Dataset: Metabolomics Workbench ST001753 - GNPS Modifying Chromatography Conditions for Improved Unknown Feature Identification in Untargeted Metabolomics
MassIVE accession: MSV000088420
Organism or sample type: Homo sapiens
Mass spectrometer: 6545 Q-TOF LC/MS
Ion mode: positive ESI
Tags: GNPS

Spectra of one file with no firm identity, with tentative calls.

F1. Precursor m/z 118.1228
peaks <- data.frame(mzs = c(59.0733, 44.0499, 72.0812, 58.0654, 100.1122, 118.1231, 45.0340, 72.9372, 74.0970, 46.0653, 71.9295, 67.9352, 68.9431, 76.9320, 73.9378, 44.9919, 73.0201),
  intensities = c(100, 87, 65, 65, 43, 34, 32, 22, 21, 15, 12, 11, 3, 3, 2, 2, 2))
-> [M+H]+ of C6H15NO, probably N,N-Diethylethanolamine, CCN(CC)CCO. Likely class: Organonitrogen compounds.
Ranked candidates for C6H15NO [M+H]+: 79% N,N-Diethylethanolamine, CCN(CC)CCO; 21% none of these
Fragment ions: 118.1231: precursor; 100.1122: C6H14N+; 74.0970: C4H12N+; 72.0812: C4H10N+; 58.0654: C3H8N+; 46.0653: C2H8N+; 45.0340: C2H5O+; 44.0499: C2H6N+

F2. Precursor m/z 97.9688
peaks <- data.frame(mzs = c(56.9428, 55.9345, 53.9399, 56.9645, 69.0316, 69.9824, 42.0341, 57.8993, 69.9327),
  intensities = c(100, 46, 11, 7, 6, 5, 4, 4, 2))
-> Likely inorganic or metal-containing ion.

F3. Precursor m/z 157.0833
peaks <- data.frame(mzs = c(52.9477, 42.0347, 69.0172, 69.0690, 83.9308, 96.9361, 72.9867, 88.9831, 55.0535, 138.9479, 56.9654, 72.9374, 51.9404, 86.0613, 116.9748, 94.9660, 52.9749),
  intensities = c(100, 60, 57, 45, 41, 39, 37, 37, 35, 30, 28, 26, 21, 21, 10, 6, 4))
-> Low-mass fragments fit 69.0690 C5H9+, 55.0535 C4H7+. Formula: undetermined. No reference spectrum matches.

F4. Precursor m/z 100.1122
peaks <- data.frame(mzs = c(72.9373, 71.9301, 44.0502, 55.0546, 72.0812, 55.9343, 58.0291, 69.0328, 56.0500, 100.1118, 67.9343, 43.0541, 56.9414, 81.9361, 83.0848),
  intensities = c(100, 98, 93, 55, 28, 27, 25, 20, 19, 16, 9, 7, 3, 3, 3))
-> Likely formula C6H13N ([M+H]+, ion C6H14N+). Much of the strong signal is not assigned to this ion.

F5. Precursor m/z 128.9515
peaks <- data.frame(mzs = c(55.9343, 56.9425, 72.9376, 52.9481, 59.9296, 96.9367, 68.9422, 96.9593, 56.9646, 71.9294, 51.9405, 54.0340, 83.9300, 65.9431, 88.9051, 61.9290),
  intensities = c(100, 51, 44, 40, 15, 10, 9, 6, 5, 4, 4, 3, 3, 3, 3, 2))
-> Likely inorganic or metal-containing ion.

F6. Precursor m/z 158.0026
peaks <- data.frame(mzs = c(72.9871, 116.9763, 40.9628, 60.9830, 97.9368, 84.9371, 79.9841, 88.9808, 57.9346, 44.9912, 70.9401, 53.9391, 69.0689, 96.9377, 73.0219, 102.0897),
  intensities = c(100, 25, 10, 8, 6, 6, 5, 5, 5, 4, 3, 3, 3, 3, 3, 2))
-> Likely inorganic or metal-containing ion.

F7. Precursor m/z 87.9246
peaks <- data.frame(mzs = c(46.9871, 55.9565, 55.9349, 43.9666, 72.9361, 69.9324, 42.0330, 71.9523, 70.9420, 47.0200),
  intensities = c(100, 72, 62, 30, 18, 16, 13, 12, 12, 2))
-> Likely inorganic or metal-containing ion.

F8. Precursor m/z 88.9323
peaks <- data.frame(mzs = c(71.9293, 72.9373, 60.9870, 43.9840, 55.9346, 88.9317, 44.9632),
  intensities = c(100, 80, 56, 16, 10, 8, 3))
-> Likely inorganic or metal-containing ion.

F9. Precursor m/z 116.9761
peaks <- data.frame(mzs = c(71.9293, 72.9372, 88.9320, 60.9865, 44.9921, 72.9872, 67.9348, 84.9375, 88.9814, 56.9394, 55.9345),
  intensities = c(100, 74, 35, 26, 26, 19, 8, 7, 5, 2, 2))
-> Likely inorganic or metal-containing ion.

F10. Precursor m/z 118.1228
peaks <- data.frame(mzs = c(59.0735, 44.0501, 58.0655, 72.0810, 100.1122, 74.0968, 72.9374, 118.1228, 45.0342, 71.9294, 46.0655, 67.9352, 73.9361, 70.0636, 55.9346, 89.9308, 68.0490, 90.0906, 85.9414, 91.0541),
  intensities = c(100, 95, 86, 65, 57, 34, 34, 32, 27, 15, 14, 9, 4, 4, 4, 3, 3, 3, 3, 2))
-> [M+H]+ of C6H15NO, probably N,N-Diethylethanolamine, CCN(CC)CCO. Likely class: Organonitrogen compounds.
Ranked candidates for C6H15NO [M+H]+: 79% N,N-Diethylethanolamine, CCN(CC)CCO; 21% none of these
Fragment ions: 118.1228: precursor; 100.1122: C6H14N+; 74.0968: C4H12N+; 72.0810: C4H10N+; 58.0655: C3H8N+; 46.0655: C2H8N+; 45.0342: C2H5O+; 44.0501: C2H6N+

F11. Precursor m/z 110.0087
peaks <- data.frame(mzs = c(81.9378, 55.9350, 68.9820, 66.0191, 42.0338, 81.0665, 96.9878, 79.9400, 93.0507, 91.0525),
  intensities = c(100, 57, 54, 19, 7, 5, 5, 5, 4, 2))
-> Likely inorganic or metal-containing ion.

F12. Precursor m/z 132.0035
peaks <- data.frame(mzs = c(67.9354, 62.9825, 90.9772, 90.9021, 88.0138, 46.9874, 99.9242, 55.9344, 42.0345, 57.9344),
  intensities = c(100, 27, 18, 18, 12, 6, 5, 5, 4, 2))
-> Likely inorganic or metal-containing ion.

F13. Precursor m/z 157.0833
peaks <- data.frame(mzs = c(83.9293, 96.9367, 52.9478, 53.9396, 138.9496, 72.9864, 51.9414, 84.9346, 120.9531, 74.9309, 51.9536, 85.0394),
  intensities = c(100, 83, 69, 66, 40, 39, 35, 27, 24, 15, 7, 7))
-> Likely inorganic or metal-containing ion.

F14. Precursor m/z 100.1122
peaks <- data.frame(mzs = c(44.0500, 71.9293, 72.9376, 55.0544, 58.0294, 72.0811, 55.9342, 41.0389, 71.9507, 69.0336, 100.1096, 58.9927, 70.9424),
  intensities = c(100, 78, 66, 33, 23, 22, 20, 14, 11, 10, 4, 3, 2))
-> Likely formula C6H13N ([M+H]+, ion C6H14N+).

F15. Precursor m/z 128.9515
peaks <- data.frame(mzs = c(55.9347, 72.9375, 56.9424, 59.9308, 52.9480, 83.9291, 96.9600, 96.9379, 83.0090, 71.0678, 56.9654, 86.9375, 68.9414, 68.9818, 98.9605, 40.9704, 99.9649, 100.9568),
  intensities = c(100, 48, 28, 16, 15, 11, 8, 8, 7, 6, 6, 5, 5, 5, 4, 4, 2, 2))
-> Likely inorganic or metal-containing ion.

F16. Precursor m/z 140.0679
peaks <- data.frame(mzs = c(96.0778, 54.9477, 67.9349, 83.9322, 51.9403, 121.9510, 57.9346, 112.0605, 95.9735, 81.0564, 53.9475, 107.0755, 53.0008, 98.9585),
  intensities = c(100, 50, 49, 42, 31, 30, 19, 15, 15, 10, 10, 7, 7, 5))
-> Ion formula probably C5H11NNaO2+. The call may need more than this one scan. Much of the strong signal is not assigned to this ion.

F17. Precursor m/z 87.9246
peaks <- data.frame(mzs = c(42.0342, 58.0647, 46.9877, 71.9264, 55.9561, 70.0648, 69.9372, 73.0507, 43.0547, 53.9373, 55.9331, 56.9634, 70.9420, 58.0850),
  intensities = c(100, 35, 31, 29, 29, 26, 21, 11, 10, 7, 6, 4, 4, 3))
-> Likely inorganic or metal-containing ion.

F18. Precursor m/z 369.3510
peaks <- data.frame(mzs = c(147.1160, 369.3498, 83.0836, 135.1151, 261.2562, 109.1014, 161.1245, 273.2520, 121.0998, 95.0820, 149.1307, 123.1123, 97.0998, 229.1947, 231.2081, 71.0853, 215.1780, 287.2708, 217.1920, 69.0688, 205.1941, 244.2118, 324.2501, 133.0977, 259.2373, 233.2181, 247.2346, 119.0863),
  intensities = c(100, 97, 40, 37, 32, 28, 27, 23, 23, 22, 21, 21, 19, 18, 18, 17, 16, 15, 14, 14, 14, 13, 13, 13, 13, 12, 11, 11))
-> Low-mass fragments fit 147.1160 C11H15+, 119.0863 C9H11+, 109.1014 C8H13+, 71.0853 C5H11+, 69.0688 C5H9+. Formula: undetermined. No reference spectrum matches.

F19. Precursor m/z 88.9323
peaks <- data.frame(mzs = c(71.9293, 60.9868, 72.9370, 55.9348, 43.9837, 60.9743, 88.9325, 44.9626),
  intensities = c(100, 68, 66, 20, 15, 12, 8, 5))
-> Likely inorganic or metal-containing ion.
